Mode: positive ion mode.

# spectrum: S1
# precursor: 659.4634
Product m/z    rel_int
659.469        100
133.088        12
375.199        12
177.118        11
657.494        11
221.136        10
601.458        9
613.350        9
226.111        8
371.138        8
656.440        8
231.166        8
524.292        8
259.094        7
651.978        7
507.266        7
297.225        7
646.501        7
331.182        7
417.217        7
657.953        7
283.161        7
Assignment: Best ion formula, uncertain: C34H68NaO10+. Another ion of the same compound would help confirm this. RT 8.2 min.

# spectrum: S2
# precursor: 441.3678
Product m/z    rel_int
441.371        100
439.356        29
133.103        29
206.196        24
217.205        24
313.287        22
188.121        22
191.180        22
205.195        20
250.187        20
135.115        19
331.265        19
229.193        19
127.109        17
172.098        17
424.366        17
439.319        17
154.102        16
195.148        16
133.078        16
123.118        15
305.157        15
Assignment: Best ion formula, uncertain: C30H49O2+. A better scan would help confirm this. RT 7.6 min.

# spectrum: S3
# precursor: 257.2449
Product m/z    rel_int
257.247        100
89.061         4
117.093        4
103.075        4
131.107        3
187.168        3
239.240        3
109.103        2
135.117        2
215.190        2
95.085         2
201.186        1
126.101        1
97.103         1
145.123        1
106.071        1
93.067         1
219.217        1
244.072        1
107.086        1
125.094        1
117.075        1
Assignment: Likely formula C16H32O2 ([M+H]+, ion C16H33O2+). A better scan would help confirm this. Estimated probability 0.76. RT 7.7 min.
Candidates for C16H32O2 [M+H]+, with the chance of each: Methyl pentadecanoate, CCCCCCCCCCCCCCC(=O)OC: 0.29; Ethyl myristate, CCCCCCCCCCCCCC(=O)OCC: 0.03; other: 0.68
Annotated peaks: 257.247: C16H33O2+ (precursor); 201.186: C12H25O2+; 187.168: C11H23O2+; 145.123: C8H17O2+; 135.117: C10H15+; 131.107: C7H15O2+; 109.103: C8H13+; 107.086: C8H11+; 103.075: C5H11O2+; 97.103: C7H13+; 95.085: C7H11+

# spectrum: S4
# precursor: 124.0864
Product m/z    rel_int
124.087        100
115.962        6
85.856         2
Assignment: Best ion formula, uncertain: C6H10N3+. A better scan would help confirm this. RT 7.8 min.

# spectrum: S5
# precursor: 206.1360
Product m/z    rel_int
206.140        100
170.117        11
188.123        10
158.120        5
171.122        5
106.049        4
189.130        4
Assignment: Best ion formula, uncertain: C9H20NO4+. A better scan would help confirm this. RT 7.5 min.

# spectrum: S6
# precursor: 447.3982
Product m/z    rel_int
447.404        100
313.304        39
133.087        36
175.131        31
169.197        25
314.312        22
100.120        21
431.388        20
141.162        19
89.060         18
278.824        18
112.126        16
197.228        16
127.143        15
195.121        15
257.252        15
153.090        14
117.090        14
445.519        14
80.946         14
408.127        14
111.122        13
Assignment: Best ion formula, uncertain: C26H55O5+. A better scan would help confirm this. RT 8.6 min.

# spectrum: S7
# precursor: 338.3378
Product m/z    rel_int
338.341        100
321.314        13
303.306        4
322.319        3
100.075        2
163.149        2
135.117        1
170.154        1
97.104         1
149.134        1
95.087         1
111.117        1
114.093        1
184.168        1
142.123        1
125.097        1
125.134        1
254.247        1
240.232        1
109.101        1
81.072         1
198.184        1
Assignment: Best ion formula, uncertain: C22H44NO+. Estimated probability 0.56. RT 8.4 min.
Annotated peaks: 338.341: C22H44NO+ (precursor); 321.314: C22H41O+; 303.306: C22H39+; 254.247: C16H32NO+; 240.232: C15H30NO+; 198.184: C12H24NO+; 184.168: C11H22NO+; 170.154: C10H20NO+; 163.149: C12H19+; 142.123: C8H16NO+; 135.117: C10H15+; 125.134: C9H17+; 125.097: C8H13O+; 111.117: C8H15+; 109.101: C8H13+; 100.075: C5H10NO+; 95.087: C7H11+

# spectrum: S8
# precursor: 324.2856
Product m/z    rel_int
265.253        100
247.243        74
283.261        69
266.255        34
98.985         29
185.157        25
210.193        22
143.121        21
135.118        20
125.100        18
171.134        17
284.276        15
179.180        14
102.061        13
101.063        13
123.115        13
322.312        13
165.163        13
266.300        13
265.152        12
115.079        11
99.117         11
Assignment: Best ion formula, uncertain: C20H38NO2+. A better scan would help confirm this. Estimated probability 0.81. RT 7.8 min.
Annotated peaks: 283.261: C18H35O2+; 265.253: C18H33O+; 247.243: C18H31+; 179.180: C13H23+; 165.163: C12H21+; 135.118: C10H15+; 123.115: C9H15+; 99.117: C7H15+

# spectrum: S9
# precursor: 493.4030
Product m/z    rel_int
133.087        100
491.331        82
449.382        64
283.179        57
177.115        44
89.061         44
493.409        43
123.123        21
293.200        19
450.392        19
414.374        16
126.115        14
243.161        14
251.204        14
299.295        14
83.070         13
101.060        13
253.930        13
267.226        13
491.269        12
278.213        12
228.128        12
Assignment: Composition C27H57O7+; not identified further. A better scan would help confirm this. RT 7.7 min.

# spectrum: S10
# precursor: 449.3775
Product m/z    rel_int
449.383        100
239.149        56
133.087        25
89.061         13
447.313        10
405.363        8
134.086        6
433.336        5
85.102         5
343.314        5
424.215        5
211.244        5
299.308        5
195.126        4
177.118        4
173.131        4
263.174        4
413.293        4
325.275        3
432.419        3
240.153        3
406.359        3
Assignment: Likely formula C25H52O6 ([M+H]+, ion C25H53O6+). A better scan would help confirm this. Estimated probability 0.75. RT 7.7 min.
Candidates for C25H52O6 [M+H]+, with the chance of each: CCCCCCCCCCCCCCCOCCOCCOCCOCCOCCO: 0.40; other: 0.60
Annotated peaks: 449.383: C25H53O6+ (precursor); 239.149: C10H23O6+; 211.244: C15H31+; 173.131: C13H17+; 85.102: C6H13+

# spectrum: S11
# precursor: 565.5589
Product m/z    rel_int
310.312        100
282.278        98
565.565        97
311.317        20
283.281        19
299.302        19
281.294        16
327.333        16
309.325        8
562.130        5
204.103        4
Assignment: [M+H]+ of C36H72N2O2; probably N-[2-(hexadecanoylamino)ethyl]octadecanamide, CCCCCCCCCCCCCCCCCC(=O)NCCNC(=O)CCCCCCCCCCCCCCC or a near isomer. Estimated probability 0.72. RT 8.6 min.
Candidates for C36H72N2O2 [M+H]+, with the chance of each: N-[2-(hexadecanoylamino)ethyl]octadecanamide, CCCCCCCCCCCCCCCCCC(=O)NCCNC(=O)CCCCCCCCCCCCCCC: 0.72; other: 0.28
Annotated peaks: 565.565: C36H73N2O2+ (precursor); 327.333: C20H43N2O+; 310.312: C20H40NO+; 309.325: C20H41N2+; 299.302: C18H39N2O+; 282.278: C18H36NO+; 281.294: C18H37N2+

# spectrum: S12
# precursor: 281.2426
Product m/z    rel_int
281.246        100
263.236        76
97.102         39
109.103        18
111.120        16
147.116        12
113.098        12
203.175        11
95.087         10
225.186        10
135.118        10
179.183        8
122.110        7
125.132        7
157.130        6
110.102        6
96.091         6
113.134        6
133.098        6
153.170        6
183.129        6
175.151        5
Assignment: No confident formula. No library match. RT 7.5 min.

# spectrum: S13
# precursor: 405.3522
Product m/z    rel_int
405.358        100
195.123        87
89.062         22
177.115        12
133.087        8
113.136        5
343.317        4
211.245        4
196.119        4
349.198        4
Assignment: Best ion formula, uncertain: C23H49O5+. A better scan would help confirm this. Estimated probability 0.73. RT 7.7 min.
Candidates for C23H48O5 [M+H]+, with the chance of each: 2-[2-[2-(2-pentadecoxyethoxy)ethoxy]ethoxy]ethanol, CCCCCCCCCCCCCCCOCCOCCOCCOCCO: 0.27; other: 0.73
Annotated peaks: 405.358: C23H49O5+ (precursor); 343.317: C21H43O3+; 195.123: C8H19O5+

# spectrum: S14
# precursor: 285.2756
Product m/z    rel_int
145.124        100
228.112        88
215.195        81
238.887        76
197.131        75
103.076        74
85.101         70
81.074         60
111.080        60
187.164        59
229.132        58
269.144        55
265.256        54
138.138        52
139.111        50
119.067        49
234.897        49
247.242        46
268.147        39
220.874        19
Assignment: Best ion formula, uncertain: C18H37O2+. A better scan would help confirm this. RT 8.2 min.

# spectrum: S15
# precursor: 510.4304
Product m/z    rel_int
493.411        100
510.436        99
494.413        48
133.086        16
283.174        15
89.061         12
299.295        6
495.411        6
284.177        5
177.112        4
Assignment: Best ion formula, uncertain: C27H60NO7+. Another ion of the same compound would help confirm this. Estimated probability 0.74. RT 7.7 min.
Annotated peaks: 510.436: C27H60NO7+ (precursor); 493.411: C27H57O7+; 283.174: C12H27O7+

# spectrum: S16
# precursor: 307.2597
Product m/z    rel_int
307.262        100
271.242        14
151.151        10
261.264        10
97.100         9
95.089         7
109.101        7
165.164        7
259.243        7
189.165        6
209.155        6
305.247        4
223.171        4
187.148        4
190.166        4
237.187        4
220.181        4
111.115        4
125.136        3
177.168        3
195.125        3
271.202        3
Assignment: Composition C20H35O2+; not identified further. A better scan would help confirm this. Estimated probability 0.91. RT 7.7 min.
Annotated peaks: 307.262: C20H35O2+ (precursor); 271.242: C20H31+; 259.243: C19H31+; 237.187: C15H25O2+; 223.171: C14H23O2+; 209.155: C13H21O2+; 189.165: C14H21+; 165.164: C12H21+; 109.101: C8H13+; 97.100: C7H13+

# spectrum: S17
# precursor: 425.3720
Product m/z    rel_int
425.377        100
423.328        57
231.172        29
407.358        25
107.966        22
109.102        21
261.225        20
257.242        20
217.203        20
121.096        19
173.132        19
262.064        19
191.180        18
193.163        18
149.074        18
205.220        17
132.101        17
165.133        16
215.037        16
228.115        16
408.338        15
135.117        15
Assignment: Best ion formula, uncertain: C30H49O+. A better scan would help confirm this. Some main peaks are unassigned, so the spectrum may be mixed. RT 8.2 min.

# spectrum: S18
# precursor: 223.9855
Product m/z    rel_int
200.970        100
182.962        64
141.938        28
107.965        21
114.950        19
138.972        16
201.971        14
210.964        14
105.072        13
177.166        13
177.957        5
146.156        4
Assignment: Likely inorganic or metal-containing ion. Estimated probability 0.80. RT 8.4 min.

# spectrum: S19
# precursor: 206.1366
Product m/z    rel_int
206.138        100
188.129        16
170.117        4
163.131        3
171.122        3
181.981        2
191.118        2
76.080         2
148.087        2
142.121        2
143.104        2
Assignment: [M+H]+ of C9H19NO4; best candidate, uncertain: Dexpanthenol, CC(C)(CO)C(O)C(=O)NCCCO. A better scan would help confirm this. Estimated probability 0.64. RT 8.7 min.
Candidates for C9H19NO4 [M+H]+, with the chance of each: Dexpanthenol, CC(C)(CO)C(O)C(=O)NCCCO: 0.64; CC(O)CNC(=O)C(O)C(C)(C)CO (in silico): 0.03; other: 0.33
Annotated peaks: 206.138: C9H20NO4+ (precursor); 188.129: C9H18NO3+; 170.117: C9H16NO2+; 163.131: C8H19O3+; 142.121: C8H16NO+

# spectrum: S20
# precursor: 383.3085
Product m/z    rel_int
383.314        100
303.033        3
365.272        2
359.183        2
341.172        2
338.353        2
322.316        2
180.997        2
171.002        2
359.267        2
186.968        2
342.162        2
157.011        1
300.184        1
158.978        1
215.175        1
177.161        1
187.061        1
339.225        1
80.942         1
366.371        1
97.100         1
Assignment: Best ion formula, uncertain: C21H44NaO4+. Another ion of the same compound would help confirm this. RT 7.8 min.

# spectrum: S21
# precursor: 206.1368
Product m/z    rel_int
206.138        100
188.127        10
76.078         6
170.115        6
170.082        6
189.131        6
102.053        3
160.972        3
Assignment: Composition C9H20NO4+; not identified further. A better scan would help confirm this. RT 8.1 min.

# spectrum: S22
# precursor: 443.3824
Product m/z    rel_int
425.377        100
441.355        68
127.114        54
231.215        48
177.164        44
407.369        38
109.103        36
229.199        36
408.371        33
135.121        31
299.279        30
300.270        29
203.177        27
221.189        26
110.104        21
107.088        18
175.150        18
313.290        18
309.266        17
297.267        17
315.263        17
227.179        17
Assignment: Composition C30H51O2+; not identified further. A better scan would help confirm this. Some main peaks are unassigned, so the spectrum may be mixed. RT 8.2 min.

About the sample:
Species: Homo sapiens
Mass spectrometer: maXis
Preparation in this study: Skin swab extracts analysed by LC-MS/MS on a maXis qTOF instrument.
This injection: material: skin swab extract
Study: skin swabs
Tags: skin swabs, lesions
